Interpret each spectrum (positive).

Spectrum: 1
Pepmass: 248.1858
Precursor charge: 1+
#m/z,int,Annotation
84.9607,1024,
85.0660,1064,
124.0886,5454,
125.0914,1015,
136.0732,10000,
167.1085,3687,
185.1173,5103,C10H17O3+
192.9133,1160,
224.9276,4890,
226.9579,2463,
$$$$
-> Best ion formula, uncertain: C12H26NO4+. Confidence 0.56. Eluted at 1.1 min.

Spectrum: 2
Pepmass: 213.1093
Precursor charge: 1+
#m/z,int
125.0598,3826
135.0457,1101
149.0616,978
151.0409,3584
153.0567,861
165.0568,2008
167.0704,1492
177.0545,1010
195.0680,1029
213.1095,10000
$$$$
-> Best ion formula, uncertain: C9H18NaO4+. This spectrum alone may not be enough to confirm it. Eluted at 1.0 min.

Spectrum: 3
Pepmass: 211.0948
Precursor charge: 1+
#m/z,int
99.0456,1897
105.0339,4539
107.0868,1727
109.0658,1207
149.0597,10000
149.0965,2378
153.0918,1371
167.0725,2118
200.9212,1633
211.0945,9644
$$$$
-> Best ion formula, uncertain: C9H16NaO4+. This spectrum alone may not be enough to confirm it. Eluted at 1.2 min.

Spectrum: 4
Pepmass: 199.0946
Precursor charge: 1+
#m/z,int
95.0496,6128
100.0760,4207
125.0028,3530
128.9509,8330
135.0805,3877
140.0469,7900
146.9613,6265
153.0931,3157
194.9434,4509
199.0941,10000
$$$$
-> Best ion formula, uncertain: C8H16NaO4+. This ion alone may not settle the call. Much of the strong signal is not assigned to this ion. Eluted at 1.2 min.

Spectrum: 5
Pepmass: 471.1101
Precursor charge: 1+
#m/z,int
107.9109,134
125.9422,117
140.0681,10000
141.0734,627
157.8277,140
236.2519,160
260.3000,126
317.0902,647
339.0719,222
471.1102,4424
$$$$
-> Ion formula C18H24NaO13+; adduct and structure open. This ion alone may not settle the call. Much of the strong signal is not assigned to this ion. Eluted at 1.1 min.

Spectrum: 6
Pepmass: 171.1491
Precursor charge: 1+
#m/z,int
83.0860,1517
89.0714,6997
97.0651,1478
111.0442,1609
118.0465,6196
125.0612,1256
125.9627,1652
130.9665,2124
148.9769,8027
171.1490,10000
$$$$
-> Best ion formula, uncertain: C9H19N2O+. Much of the strong signal is not assigned to this ion. Eluted at 1.0 min.

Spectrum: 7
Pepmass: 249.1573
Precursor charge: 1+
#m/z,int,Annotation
84.9609,158,
124.0879,196,
133.9707,205,
136.0733,10000,C6H11NNaO+
137.0785,904,
167.9790,220,
170.9786,250,
186.0561,160,
192.9132,202,
226.9565,269,
$$$$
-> Ion formula C12H22N2NaO2+; adduct and structure open. A better scan would help confirm this. Confidence 0.97. Eluted at 1.1 min.

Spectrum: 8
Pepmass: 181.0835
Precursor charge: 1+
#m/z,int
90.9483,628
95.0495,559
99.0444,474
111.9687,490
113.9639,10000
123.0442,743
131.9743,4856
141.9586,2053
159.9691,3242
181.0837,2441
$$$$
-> Ion formula C8H14NaO3+; adduct and structure open. This ion alone may not settle the call. Much of the strong signal is not assigned to this ion. Eluted at 1.3 min.

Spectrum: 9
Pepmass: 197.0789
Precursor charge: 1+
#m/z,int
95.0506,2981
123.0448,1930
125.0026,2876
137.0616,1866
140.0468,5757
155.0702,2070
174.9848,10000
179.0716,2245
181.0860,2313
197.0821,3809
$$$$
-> Best ion formula, uncertain: C8H14NaO4+. Much of the strong signal is not assigned to this ion. Eluted at 1.2 min.

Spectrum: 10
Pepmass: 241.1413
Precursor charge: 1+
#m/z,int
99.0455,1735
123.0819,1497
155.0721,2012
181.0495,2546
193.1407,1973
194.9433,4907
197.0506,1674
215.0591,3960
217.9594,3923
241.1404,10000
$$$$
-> No annotation. Eluted at 1.3 min.

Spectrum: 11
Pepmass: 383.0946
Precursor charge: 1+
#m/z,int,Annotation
127.0401,69,
140.0681,1925,
181.0509,104,
185.0419,1780,C6H10NaO5+
186.0475,97,
221.0418,1130,C9H10NaO5+
222.0473,99,
313.0499,51,
359.9995,58,
383.0944,10000,precursor
$$$$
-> Ion formula C15H20NaO10+; adduct and structure open. Confidence 0.99. Eluted at 1.0 min.

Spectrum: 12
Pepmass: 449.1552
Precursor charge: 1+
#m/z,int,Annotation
84.0449,1520,C4H6NO+
101.0721,265,
123.0450,544,C7H7O2+
130.0499,6870,C5H8NO3+
131.0544,272,
147.0763,10000,C5H11N2O3+
148.0812,461,
151.0389,2727,C8H7O3+
303.0859,4299,C16H15O6+
304.0943,804,
$$$$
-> Likely formula C21H24N2O9 ([M+H]+, ion C21H25N2O9+). Confidence 0.88. Eluted at 1.3 min.
Candidates for C21H24N2O9 [M+H]+, with the chance of each: NC(=O)CCC(NCc1c(O)cc(O)c2c1OC(c1ccc(O)c(O)c1)C(O)C2)C(=O)O (in silico): 0.15; something else: 0.85

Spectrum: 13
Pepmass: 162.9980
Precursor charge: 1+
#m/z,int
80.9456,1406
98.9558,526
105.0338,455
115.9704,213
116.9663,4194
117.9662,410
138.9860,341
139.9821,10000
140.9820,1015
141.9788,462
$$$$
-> Likely inorganic or metal-containing ion. Confidence 0.80. Eluted at 1.1 min.

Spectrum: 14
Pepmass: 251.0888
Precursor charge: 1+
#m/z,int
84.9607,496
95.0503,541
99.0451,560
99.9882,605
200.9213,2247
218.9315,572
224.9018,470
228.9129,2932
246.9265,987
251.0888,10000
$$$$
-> Best ion formula, uncertain: C11H16NaO5+. This ion alone may not settle the call. Eluted at 1.3 min.

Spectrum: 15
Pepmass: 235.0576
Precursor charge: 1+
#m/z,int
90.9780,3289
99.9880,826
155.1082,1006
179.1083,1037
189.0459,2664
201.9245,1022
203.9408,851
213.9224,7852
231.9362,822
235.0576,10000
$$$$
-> Best ion formula, uncertain: C10H12NaO5+. A better scan would help confirm this. Eluted at 1.0 min.

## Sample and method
Source given for the study: drinking fountain
Mass spectrometer: Q Exactive
Preparation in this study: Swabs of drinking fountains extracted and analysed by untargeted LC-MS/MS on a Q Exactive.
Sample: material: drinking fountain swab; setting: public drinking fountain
Study: Wide MS Course Human Habitat Group 5
